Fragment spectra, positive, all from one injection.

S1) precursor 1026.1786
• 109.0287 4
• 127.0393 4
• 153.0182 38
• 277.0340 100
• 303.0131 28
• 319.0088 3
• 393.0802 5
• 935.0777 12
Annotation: Ion formula probably C45H40NO27+. Retention time: 4.9 min.
Peak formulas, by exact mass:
  393.0802 = C18H17O10+
  277.0340 = C13H9O7+
  153.0182 = C7H5O4+
  127.0393 = C6H7O3+

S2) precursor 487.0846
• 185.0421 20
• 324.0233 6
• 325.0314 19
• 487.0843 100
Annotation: Tentatively Hyperoside, O=c1c(OC2OC(CO)C(O)C(O)C2O)c(-c2ccc(O)c(O)c2)oc2cc(O)cc(O)c12 or a related isomer (C21H20O12, [M+Na]+). Class: Flavonoids. Retention time: 4.6 min.
Structure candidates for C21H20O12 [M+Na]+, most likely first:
  Hyperoside, O=c1c(OC2OC(CO)C(O)C(O)C2O)c(-c2ccc(O)c(O)c2)oc2cc(O)cc(O)c12 (0.65)
  Isoquercitroside, O=c1c(OC2OC(C(O)CO)C(O)C2O)c(-c2ccc(O)c(O)c2)oc2cc(O)cc(O)c12 (0.08)
  other (0.27)
Peak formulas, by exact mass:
  487.0843 = C21H20NaO12+ (precursor)
  325.0314 = C15H10NaO7+
  324.0233 = C15H9NaO7+•
  185.0421 = C6H10NaO5+

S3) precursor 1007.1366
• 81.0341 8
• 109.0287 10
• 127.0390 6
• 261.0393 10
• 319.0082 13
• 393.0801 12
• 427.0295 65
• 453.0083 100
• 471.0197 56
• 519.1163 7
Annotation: Fragments with one fitting formula: 127.0390 C6H7O3+, 109.0287 C6H5O2+, 81.0341 C5H5O+. Retention time: 4.9 min.

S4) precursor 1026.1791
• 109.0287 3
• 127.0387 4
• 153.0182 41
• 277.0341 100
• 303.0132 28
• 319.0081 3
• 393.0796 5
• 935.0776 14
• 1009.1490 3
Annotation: Ion formula probably C45H40NO27+. Retention time: 4.9 min.
Peak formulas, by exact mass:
  277.0341 = C13H9O7+
  153.0182 = C7H5O4+
  127.0387 = C6H7O3+

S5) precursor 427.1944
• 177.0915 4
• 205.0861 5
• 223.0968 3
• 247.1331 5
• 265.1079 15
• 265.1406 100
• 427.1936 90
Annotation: Ion formula probably C19H32NaO9+. Retention time: 4.7 min.
Peak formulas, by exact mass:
  427.1936 = C19H32NaO9+ (precursor)
  265.1406 = C13H22NaO4+
  205.0861 = C12H13O3+
  177.0915 = C11H13O2+

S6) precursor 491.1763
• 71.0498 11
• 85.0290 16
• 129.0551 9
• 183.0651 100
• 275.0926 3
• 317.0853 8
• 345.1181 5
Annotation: Tentatively COc1cc(OC2OC(COC3OC(C)C(O)C(O)C3O)C(O)C(O)C2O)cc(O)c1C(C)=O or a related isomer (C21H30O13, [M+H]+). Class: Organooxygen compounds. Retention time: 4.4 min.
Structure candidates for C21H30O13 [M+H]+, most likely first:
  COc1cc(O)c(C(C)=O)c(OC2OC(COC3OC(C)C(O)C(O)C3O)C(O)C(O)C2O)c1 (0.06)
  COc1cc(OC2OC(COC3OC(C)C(O)C(O)C3O)C(O)C(O)C2O)cc(O)c1C(C)=O (0.05)
  other (0.89)
Peak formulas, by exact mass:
  345.1181 = C15H21O9+
  317.0853 = C13H17O9+
  183.0651 = C9H11O4+
  129.0551 = C6H9O3+
  85.0290 = C4H5O2+
  71.0498 = C4H7O+

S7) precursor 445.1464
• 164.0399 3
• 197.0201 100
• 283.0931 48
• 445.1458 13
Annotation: Likely formula C21H26O9 ([M+Na]+, ion C21H26NaO9+). A better scan would help confirm this. Retention time: 4.5 min.
Structure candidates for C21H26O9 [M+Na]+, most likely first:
  COc1cc(C(=O)C(CO)Oc2c(OC)cc(CC(O)CO)cc2OC)ccc1O (in silico) (0.09)
  COc1cc(C(=O)C(CO)Oc2c(OC)cc(C(O)CCO)cc2OC)ccc1O (in silico) (0.04)
  other (0.87)
Peak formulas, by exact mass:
  445.1458 = C21H26NaO9+ (precursor)
  283.0931 = C15H16NaO4+
  197.0201 = C10H6NaO3+

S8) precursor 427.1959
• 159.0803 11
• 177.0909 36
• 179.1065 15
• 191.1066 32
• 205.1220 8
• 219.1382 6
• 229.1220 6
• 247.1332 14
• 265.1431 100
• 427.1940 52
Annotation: Likely formula C21H30O9 ([M+H]+, ion C21H31O9+). Retention time: 4.6 min.
Peak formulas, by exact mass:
  427.1940 = C21H31O9+ (precursor)
  265.1431 = C15H21O4+
  247.1332 = C15H19O3+
  229.1220 = C15H17O2+
  219.1382 = C14H19O2+
  205.1220 = C13H17O2+
  191.1066 = C12H15O2+
  179.1065 = C11H15O2+
  177.0909 = C11H13O2+
  159.0803 = C11H11O+

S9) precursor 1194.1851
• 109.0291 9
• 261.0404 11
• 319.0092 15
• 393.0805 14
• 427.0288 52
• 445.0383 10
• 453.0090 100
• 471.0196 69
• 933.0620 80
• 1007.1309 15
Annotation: Fragments with one fitting formula: 109.0291 C6H5O2+. Retention time: 4.9 min.

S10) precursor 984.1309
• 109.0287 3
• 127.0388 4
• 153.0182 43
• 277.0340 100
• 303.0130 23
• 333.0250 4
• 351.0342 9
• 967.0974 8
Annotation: Likely formula C42H30O27 ([M+NH4]+, ion C42H34NO27+). Class: Tannins. Retention time: 4.6 min.
Structure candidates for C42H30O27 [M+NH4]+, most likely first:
  COC(=O)C1(O)C(=O)C2=C3C(=O)OC(C2O)C(C2OC(=O)c4cc(O)c(O)c(O)c4-c4c(cc(O)c(O)c4O)C(=O)OCC2OC(=O)c2cc(O)c(O)c(O)c2)OC(=O)c2cc(O)c(O)c(O)c2C31 (0.07)
  COC(=O)C(=O)CC1C(=O)OC2C3COC(=O)c4cc(O)c(O)c(O)c4-c4c(cc(O)c(O)c4O)C(=O)OC2C(OC(=O)c2cc(O)c(O)c4c2C1C(=O)O4)C(OC(=O)c1cc(O)c(O)c(O)c1)O3 (0.06)
  other (0.87)
Peak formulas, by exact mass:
  351.0342 = C15H11O10+
  333.0250 = C15H9O9+
  277.0340 = C13H9O7+
  153.0182 = C7H5O4+

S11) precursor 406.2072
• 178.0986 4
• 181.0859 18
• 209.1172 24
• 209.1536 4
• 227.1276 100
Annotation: Tentatively COc1cc(CCCOC2OC(CO)C(O)C(O)C2O)cc(OC)c1OC or a related isomer (C18H28O9, [M+NH4]+). Class: Fatty Acyls. Retention time: 4.5 min.
Structure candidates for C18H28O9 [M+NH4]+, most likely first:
  COc1cc(CCCOC2OC(CO)C(O)C(O)C2O)cc(OC)c1OC (0.51)
  other (0.49)
Peak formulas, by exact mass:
  227.1276 = C12H19O4+
  209.1536 = C13H21O2+
  209.1172 = C12H17O3+
  181.0859 = C10H13O3+

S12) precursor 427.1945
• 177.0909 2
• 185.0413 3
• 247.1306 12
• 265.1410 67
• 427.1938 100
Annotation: Likely formula C19H32O9 ([M+Na]+, ion C19H32NaO9+). A better scan would help confirm this. Retention time: 4.4 min.
Peak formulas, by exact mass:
  427.1938 = C19H32NaO9+ (precursor)
  265.1410 = C13H22NaO4+
  247.1306 = C13H20NaO3+

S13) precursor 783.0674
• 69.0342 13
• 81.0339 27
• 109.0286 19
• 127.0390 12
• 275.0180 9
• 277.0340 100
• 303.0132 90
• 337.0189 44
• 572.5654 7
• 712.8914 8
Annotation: Likely formula C34H22O22 ([M+H]+, ion C34H23O22+). Class: Tannins. Retention time: 4.9 min.
Peak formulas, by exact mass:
  337.0189 = C14H9O10+
  277.0340 = C13H9O7+
  275.0180 = C13H7O7+
  127.0390 = C6H7O3+
  109.0286 = C6H5O2+
  81.0339 = C5H5O+
  69.0342 = C4H5O+

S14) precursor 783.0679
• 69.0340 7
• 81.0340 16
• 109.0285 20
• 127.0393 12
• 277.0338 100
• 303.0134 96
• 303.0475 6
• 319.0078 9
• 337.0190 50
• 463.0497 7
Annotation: Likely formula C34H22O22 ([M+H]+, ion C34H23O22+). Class: Tannins. Retention time: 4.4 min.
Peak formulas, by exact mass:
  463.0497 = C20H15O13+
  337.0190 = C14H9O10+
  277.0338 = C13H9O7+
  127.0393 = C6H7O3+
  109.0285 = C6H5O2+
  81.0340 = C5H5O+
  69.0340 = C4H5O+

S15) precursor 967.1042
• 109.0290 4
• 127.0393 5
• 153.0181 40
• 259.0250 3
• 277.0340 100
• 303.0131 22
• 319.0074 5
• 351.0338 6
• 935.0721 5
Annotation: Likely formula C42H30O27 ([M+H]+, ion C42H31O27+). Class: Tannins. Retention time: 4.5 min.
Peak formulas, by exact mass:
  351.0338 = C15H11O10+
  277.0340 = C13H9O7+
  153.0181 = C7H5O4+
  127.0393 = C6H7O3+
  109.0290 = C6H5O2+

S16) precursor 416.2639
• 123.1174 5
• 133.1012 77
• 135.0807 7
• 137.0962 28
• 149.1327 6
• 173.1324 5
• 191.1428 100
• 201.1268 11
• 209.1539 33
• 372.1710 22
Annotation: Likely formula C21H34O7 ([M+NH4]+, ion C21H38NO7+). Retention time: 4.7 min.
Peak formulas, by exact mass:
  209.1539 = C13H21O2+
  201.1268 = C14H17O+
  191.1428 = C13H19O+
  173.1324 = C13H17+
  149.1327 = C11H17+
  137.0962 = C9H13O+
  135.0807 = C9H11O+
  133.1012 = C10H13+
  123.1174 = C9H15+

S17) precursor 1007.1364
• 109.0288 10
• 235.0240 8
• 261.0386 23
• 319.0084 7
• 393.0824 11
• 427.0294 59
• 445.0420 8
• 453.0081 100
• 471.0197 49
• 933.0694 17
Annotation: Fragments with one fitting formula: 109.0288 C6H5O2+. Retention time: 4.9 min.

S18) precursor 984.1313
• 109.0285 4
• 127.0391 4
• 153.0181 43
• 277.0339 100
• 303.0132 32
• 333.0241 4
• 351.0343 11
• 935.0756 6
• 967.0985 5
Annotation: Likely formula C42H30O27 ([M+NH4]+, ion C42H34NO27+). Class: Tannins. Retention time: 4.5 min.
Structure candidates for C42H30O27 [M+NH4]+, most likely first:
  COC(=O)C1(O)C(=O)C2=C3C(=O)OC(C2O)C(C2OC(=O)c4cc(O)c(O)c(O)c4-c4c(cc(O)c(O)c4O)C(=O)OCC2OC(=O)c2cc(O)c(O)c(O)c2)OC(=O)c2cc(O)c(O)c(O)c2C31 (0.07)
  COC(=O)C(=O)CC1C(=O)OC2C3COC(=O)c4cc(O)c(O)c(O)c4-c4c(cc(O)c(O)c4O)C(=O)OC2C(OC(=O)c2cc(O)c(O)c4c2C1C(=O)O4)C(OC(=O)c1cc(O)c(O)c(O)c1)O3 (0.06)
  other (0.87)
Peak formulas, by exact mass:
  935.0756 = C41H27O26+ loss of CH7NO
  351.0343 = C15H11O10+
  277.0339 = C13H9O7+
  153.0181 = C7H5O4+
  127.0391 = C6H7O3+
  109.0285 = C6H5O2+

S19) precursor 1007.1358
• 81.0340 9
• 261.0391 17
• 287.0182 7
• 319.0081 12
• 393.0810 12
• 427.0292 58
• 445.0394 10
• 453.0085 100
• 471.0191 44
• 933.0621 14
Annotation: Fragments with one fitting formula: 81.0340 C5H5O+. Retention time: 4.8 min.

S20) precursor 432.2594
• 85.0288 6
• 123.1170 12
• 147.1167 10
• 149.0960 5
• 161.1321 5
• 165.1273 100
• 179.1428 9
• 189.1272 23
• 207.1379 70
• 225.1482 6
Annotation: Likely formula C21H34O8 ([M+NH4]+, ion C21H38NO8+). Retention time: 4.7 min.
Peak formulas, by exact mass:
  225.1482 = C13H21O3+
  207.1379 = C13H19O2+
  189.1272 = C13H17O+
  179.1428 = C12H19O+
  165.1273 = C11H17O+
  161.1321 = C12H17+
  149.0960 = C10H13O+
  147.1167 = C11H15+
  123.1170 = C9H15+
  85.0288 = C4H5O2+

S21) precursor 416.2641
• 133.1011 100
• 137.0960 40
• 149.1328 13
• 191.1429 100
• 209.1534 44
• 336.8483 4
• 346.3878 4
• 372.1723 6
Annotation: Likely formula C21H34O7 ([M+NH4]+, ion C21H38NO7+). Retention time: 4.7 min.
Peak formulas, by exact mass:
  209.1534 = C13H21O2+
  191.1429 = C13H19O+
  149.1328 = C11H17+
  137.0960 = C9H13O+
  133.1011 = C10H13+

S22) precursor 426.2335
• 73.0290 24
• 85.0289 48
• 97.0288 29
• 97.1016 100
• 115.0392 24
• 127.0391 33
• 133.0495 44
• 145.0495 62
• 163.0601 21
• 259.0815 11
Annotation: Likely formula C18H32O10 ([M+NH4]+, ion C18H36NO10+). Retention time: 4.5 min.
Peak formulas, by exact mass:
  163.0601 = C6H11O5+
  145.0495 = C6H9O4+
  133.0495 = C5H9O4+
  127.0391 = C6H7O3+
  115.0392 = C5H7O3+
  97.1016 = C7H13+
  97.0288 = C5H5O2+
  85.0289 = C4H5O2+
  73.0290 = C3H5O2+

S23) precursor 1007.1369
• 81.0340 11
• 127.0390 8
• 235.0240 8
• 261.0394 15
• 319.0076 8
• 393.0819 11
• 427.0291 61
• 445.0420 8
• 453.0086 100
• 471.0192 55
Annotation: Fragments with one fitting formula: 127.0390 C6H7O3+, 81.0340 C5H5O+. Retention time: 4.9 min.

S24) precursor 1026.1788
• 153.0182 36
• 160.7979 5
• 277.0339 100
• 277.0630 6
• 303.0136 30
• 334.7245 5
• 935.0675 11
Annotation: Ion formula probably C45H40NO27+. Retention time: 4.9 min.
Peak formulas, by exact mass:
  277.0339 = C13H9O7+
  153.0182 = C7H5O4+

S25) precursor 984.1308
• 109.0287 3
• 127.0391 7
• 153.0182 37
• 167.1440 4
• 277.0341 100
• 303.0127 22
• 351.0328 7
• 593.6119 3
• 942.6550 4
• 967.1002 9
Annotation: Likely formula C42H30O27 ([M+NH4]+, ion C42H34NO27+). Class: Tannins. Retention time: 4.6 min.
Structure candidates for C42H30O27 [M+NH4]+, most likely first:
  COC(=O)C1(O)C(=O)C2=C3C(=O)OC(C2O)C(C2OC(=O)c4cc(O)c(O)c(O)c4-c4c(cc(O)c(O)c4O)C(=O)OCC2OC(=O)c2cc(O)c(O)c(O)c2)OC(=O)c2cc(O)c(O)c(O)c2C31 (0.07)
  COC(=O)C(=O)CC1C(=O)OC2C3COC(=O)c4cc(O)c(O)c(O)c4-c4c(cc(O)c(O)c4O)C(=O)OC2C(OC(=O)c2cc(O)c(O)c4c2C1C(=O)O4)C(OC(=O)c1cc(O)c(O)c(O)c1)O3 (0.06)
  other (0.87)
Peak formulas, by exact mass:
  967.1002 = C42H31O27+ loss of NH3
  277.0341 = C13H9O7+
  153.0182 = C7H5O4+
  127.0391 = C6H7O3+

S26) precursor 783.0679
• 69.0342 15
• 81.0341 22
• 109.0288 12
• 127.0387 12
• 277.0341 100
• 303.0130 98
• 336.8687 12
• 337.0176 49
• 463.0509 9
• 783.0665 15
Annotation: Likely formula C34H22O22 ([M+H]+, ion C34H23O22+). Class: Tannins. Retention time: 4.7 min.
Peak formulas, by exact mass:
  783.0665 = C34H23O22+ (precursor)
  463.0509 = C20H15O13+
  337.0176 = C14H9O10+
  277.0341 = C13H9O7+
  127.0387 = C6H7O3+
  109.0288 = C6H5O2+
  81.0341 = C5H5O+
  69.0342 = C4H5O+

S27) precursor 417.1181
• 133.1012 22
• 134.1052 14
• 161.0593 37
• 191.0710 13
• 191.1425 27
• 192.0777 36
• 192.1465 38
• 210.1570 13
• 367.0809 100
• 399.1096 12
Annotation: Tentatively COc1cc2ccc(=O)oc2c2c1OC(CO)C(c1ccc(O)c(OC)c1OC)O2 or a related isomer (C21H20O9, [M+H]+). Retention time: 4.8 min.
Structure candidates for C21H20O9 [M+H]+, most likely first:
  Cleomiscosin C, COc1cc(C2Oc3c(OC)cc4ccc(=O)oc4c3OC2CO)cc(OC)c1O (0.30)
  Clemiscosin D, COc1cc(C2Oc3c(c(OC)cc4ccc(=O)oc34)OC2CO)cc(OC)c1O (0.21)
  Aleuritin, COc1cc(C2Oc3c(OC)cc4oc(=O)ccc4c3OC2CO)cc(OC)c1O (0.07)
  COc1cc2ccc(=O)oc2c2c1OC(CO)C(c1ccc(O)c(OC)c1OC)O2 (0.05)
  other (0.37)
Peak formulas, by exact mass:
  399.1096 = C21H19O8+ loss of H2O
  367.0809 = C20H15O7+ loss of CH6O2
  192.0777 = C11H12O3+•
  191.0710 = C11H11O3+
  161.0593 = C10H9O2+
  133.1012 = C10H13+

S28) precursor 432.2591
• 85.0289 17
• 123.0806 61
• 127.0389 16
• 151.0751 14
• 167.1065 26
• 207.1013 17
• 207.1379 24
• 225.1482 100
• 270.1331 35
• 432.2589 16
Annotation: The ion is C21H38NO8+. Class: Prenol lipids. A better scan would help confirm this. Retention time: 4.6 min.
Peak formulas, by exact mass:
  432.2589 = C21H38NO8+ (precursor)
  270.1331 = C13H20NO5+
  225.1482 = C13H21O3+
  207.1379 = C13H19O2+
  207.1013 = C12H15O3+
  167.1065 = C10H15O2+
  151.0751 = C9H11O2+
  127.0389 = C6H7O3+
  123.0806 = C8H11O+
  85.0289 = C4H5O2+

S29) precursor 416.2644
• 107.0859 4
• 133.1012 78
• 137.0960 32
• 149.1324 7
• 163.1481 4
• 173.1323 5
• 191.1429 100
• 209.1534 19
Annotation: Likely formula C21H34O7 ([M+NH4]+, ion C21H38NO7+). Retention time: 4.8 min.
Peak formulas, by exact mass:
  209.1534 = C13H21O2+
  191.1429 = C13H19O+
  173.1323 = C13H17+
  149.1324 = C11H17+
  137.0960 = C9H13O+
  133.1012 = C10H13+
  107.0859 = C8H11+

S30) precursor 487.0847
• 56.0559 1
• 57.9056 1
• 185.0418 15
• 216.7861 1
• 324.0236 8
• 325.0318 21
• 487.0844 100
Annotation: Tentatively Hyperoside, O=c1c(OC2OC(CO)C(O)C(O)C2O)c(-c2ccc(O)c(O)c2)oc2cc(O)cc(O)c12 or a related isomer (C21H20O12, [M+Na]+). Class: Flavonoids. Retention time: 4.6 min.
Structure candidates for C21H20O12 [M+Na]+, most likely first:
  Hyperoside, O=c1c(OC2OC(CO)C(O)C(O)C2O)c(-c2ccc(O)c(O)c2)oc2cc(O)cc(O)c12 (0.65)
  Isoquercitroside, O=c1c(OC2OC(C(O)CO)C(O)C2O)c(-c2ccc(O)c(O)c2)oc2cc(O)cc(O)c12 (0.08)
  other (0.27)
Peak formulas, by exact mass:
  487.0844 = C21H20NaO12+ (precursor)
  325.0318 = C15H10NaO7+
  324.0236 = C15H9NaO7+•
  185.0418 = C6H10NaO5+

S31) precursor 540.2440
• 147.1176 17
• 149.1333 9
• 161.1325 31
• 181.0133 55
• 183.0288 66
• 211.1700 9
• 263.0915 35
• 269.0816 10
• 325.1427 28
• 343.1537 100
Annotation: Ion formula probably C26H38NO11+. Retention time: 4.6 min.
Peak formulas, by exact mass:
  343.1537 = C20H23O5+
  269.0816 = C16H13O4+
  263.0915 = C14H15O5+
  211.1700 = C13H23O2+
  183.0288 = C8H7O5+
  181.0133 = C8H5O5+
  161.1325 = C12H17+
  149.1333 = C11H17+
  147.1176 = C11H15+

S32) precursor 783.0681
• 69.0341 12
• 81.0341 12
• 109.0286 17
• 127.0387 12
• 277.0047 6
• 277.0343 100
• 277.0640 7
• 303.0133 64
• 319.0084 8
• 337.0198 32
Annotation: Likely formula C34H22O22 ([M+H]+, ion C34H23O22+). Class: Tannins. Retention time: 5.0 min.
Peak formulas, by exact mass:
  337.0198 = C14H9O10+
  277.0343 = C13H9O7+
  127.0387 = C6H7O3+
  109.0286 = C6H5O2+
  81.0341 = C5H5O+
  69.0341 = C4H5O+

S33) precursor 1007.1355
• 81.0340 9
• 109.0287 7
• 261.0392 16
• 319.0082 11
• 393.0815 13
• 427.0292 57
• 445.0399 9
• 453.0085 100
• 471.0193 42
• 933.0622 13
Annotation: Fragments with one fitting formula: 109.0287 C6H5O2+, 81.0340 C5H5O+. Retention time: 4.8 min.

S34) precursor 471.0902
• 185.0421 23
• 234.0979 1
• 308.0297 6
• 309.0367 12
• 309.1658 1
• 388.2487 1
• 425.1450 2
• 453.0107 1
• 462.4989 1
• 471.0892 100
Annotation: Likely Kaempferol-3-O-glucoside, O=c1c(OC2OC(CO)C(O)C(O)C2O)c(-c2ccc(O)cc2)oc2cc(O)cc(O)c12 or a close isomer (C21H20O11, [M+Na]+). Class: Flavonoids. Retention time: 4.7 min.
Structure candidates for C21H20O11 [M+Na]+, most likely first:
  Kaempferol-3-O-glucoside, O=c1c(OC2OC(CO)C(O)C(O)C2O)c(-c2ccc(O)cc2)oc2cc(O)cc(O)c12 (0.80)
  kaempferol 3-O-glucofuranoside, O=c1c(OC2OC(C(O)CO)C(O)C2O)c(-c2ccc(O)cc2)oc2cc(O)cc(O)c12 (0.04)
  other (0.16)
Peak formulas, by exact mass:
  471.0892 = C21H20NaO11+ (precursor)
  309.0367 = C15H10NaO6+
  308.0297 = C15H9NaO6+•
  185.0421 = C6H10NaO5+

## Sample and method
Species: Euphorbia
Instrument: Orbitrap Fusion
Material: leaf
Setting: botanical garden, adult live plants
Dataset: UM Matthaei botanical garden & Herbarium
